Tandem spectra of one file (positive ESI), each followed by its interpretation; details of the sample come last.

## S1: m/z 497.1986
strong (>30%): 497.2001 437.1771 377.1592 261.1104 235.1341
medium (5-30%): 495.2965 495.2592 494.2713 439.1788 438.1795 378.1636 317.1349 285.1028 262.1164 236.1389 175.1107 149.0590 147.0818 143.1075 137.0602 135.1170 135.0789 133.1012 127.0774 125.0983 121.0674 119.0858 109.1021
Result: Neutral losses: C2H4O2 to 437.1771, C6H12O6 to 317.1349. Ion formula probably C22H34NaO11+. A better scan would help confirm this. Estimated probability 0.66. RT 295 s.

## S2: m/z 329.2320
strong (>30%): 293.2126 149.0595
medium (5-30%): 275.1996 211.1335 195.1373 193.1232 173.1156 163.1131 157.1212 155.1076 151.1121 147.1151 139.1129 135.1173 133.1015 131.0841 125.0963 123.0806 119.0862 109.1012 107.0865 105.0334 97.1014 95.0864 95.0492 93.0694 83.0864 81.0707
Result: Fragment formulas: 293.2126 C18H29O3+, 149.0595 C9H9O2+, 105.0334 C7H5O+. A weak lead: FA 18:2;O3, C18H32O5, [M+H]+. Estimated probability 0.58. RT 298 s.

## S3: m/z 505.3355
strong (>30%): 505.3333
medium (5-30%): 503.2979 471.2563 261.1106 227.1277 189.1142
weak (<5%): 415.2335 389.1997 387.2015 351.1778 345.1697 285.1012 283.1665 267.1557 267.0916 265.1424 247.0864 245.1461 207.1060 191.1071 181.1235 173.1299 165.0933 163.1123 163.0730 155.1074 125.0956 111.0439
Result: Fragments with one fitting formula: 163.1123 C11H15O+, 155.1074 C9H15O2+. RT 298 s.

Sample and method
Organism or sample type: Homo sapiens
MS platform: maXis
Preparation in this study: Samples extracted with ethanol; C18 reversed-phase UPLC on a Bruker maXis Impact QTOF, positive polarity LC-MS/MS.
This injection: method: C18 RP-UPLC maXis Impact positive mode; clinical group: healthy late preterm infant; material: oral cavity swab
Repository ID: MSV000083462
